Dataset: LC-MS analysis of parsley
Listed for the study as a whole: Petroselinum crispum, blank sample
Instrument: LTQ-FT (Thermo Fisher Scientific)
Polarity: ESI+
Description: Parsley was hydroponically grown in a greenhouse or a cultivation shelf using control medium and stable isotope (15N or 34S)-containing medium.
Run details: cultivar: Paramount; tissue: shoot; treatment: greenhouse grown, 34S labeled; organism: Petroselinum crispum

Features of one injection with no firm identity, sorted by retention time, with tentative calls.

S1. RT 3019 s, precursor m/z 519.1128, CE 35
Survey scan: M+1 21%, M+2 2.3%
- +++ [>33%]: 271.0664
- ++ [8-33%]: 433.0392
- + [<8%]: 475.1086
Best ion formula, uncertain: C24H23O13+. Estimated probability 0.52.
Chance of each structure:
  Malonylgenistin, O=C(O)CC(=O)OCC1OC(Oc2cc(O)c3c(=O)c(-c4ccc(O)cc4)coc3c2)C(O)C(O)C1O as [M+H]+: 0.18
  O=C(O)CC(=O)OCC1OC(Oc2cc(O)c3c(=O)cc(-c4ccc(O)cc4)oc3c2)C(O)C(O)C1O as [M+H]+: 0.05
  Pelargonidin 3-O-(6-O-malonyl-glucoside), O=C(O)CC(=O)OCC1OC(Oc2cc3c(O)cc(O)cc3[o+]c2-c2ccc(O)cc2)C(O)C(O)C1O as [M]+: 0.05
  none of these: 0.72
Peak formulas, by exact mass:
  271.0664 C8H15O10+
  433.0392 C19H13O12+ (loss of C5H10O)

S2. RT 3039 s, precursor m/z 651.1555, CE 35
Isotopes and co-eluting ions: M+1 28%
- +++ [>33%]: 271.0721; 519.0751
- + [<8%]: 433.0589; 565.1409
Candidate ion formulas, none certain: C22H36O20P+ (score 0.09, explains 96%).

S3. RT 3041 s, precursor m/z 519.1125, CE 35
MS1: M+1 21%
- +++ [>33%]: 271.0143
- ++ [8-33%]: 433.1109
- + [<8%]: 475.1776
Best ion formula, uncertain: C24H23O13+. A better scan would help confirm this. Much of the strong signal is not assigned to this ion.

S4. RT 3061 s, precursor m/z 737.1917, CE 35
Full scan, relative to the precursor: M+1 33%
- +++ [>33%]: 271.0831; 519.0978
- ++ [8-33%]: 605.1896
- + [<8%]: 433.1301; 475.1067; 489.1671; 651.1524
Candidate ion formulas, none certain: C27H38N4O18P+ (score 0.11, explains 96%).

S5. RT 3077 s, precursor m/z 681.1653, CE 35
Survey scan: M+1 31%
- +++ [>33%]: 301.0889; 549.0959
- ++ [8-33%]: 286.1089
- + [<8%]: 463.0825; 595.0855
Candidate ion formulas, none certain: C24H34N4O17P+ (score 0.08, explains 89%).

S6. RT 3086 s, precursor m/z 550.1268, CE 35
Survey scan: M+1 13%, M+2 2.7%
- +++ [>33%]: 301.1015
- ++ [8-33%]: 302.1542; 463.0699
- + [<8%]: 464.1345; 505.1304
Candidate ion formulas, none certain: C28H25NO9P+ (score 0.31, explains 89%).

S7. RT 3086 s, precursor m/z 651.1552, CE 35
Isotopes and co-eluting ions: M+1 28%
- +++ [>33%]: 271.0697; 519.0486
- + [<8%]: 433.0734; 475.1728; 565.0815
Best ion formula, uncertain: C29H31O17+. A better scan would help confirm this. Much of the strong signal is not assigned to this ion.

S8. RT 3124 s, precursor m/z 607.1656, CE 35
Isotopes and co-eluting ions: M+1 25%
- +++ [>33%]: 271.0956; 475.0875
Best ion formula, uncertain: C28H31O15+. Estimated probability 0.64.
Peak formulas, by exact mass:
  271.0956 C16H15O4+
  475.0875 C22H19O12+

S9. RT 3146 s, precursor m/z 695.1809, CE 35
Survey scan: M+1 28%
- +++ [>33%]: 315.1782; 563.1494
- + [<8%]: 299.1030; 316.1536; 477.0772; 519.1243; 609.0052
Candidate ion formulas, none certain: C25H36N4O17P+ (score 0.09, explains 89%).

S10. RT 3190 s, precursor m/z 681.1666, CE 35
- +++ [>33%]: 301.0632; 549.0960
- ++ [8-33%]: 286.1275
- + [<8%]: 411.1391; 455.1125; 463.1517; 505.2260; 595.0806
Candidate ion formulas, none certain: C22H39N2O18P2+ (score 0.17, explains 89%). The spectrum may be mixed.

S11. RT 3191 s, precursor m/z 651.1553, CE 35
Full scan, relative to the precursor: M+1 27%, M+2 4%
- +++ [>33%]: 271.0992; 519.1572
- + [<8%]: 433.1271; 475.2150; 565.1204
Candidate ion formulas, none certain: C21H37N2O17P2+ (score 0.33, explains 96%).

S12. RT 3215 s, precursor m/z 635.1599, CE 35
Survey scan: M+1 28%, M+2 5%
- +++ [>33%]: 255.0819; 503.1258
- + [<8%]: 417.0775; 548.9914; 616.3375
Candidate ion formulas, none certain: C21H37N2O16P2+ (score 0.14, explains 80%).

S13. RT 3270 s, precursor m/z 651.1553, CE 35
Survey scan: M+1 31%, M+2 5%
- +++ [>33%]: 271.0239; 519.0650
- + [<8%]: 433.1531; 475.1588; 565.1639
Ion formula C29H31O17+; adduct and structure open. A better scan would help confirm this. Estimated probability 0.98.

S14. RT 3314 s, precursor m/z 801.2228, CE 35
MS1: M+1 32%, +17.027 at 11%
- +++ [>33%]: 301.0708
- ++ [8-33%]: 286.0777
Best ion formula, uncertain: C38H41O19+. Estimated probability 0.55.
Peak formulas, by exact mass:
  301.0708 C16H13O6+

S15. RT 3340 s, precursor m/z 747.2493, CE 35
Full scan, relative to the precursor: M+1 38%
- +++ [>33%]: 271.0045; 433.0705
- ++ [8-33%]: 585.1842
Candidate ion formulas, none certain: C44H38F3N2O4S+ (score 0.16, explains 86%).

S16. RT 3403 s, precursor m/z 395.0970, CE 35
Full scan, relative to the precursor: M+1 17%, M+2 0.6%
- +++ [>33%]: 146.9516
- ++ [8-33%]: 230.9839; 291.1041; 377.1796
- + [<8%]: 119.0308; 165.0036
Candidate ion formulas, none certain: C13H24NaO10S+ (score 0.11, explains 66%).

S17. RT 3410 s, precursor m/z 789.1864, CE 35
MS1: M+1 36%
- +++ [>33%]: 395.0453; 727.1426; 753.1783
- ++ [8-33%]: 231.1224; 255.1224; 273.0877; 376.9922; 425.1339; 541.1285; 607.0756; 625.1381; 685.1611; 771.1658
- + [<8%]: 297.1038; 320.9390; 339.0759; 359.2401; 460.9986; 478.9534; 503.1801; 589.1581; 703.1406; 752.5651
Best ion formula, uncertain: C36H37O20+. A better scan would help confirm this. Estimated probability 0.77.
Peak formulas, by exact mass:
  231.1224 C11H19O5+
  255.1224 C13H19O5+
  339.0759 C8H19O14+
  395.0453 C13H15O14+
  607.0756 C22H23O20+
  625.1381 C27H29O17+
  685.1611 C29H33O19+

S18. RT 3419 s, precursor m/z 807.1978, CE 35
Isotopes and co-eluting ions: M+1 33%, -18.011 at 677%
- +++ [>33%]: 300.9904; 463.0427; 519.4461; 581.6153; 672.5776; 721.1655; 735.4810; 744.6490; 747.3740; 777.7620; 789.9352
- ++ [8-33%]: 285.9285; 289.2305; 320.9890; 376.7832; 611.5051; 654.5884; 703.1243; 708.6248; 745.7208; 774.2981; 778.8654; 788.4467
Best ion formula, uncertain: C36H39O21+. Another ion of the same compound would help confirm this. Much of the strong signal is not assigned to this ion.

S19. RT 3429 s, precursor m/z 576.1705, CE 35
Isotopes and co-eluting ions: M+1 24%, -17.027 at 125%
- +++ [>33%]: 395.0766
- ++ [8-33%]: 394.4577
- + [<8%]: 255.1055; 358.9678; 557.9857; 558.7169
Candidate ion formulas, none certain: C27H30NO13+ (score 0.78, explains 57%). The first would be C27H26O13 as [M+NH4]+.
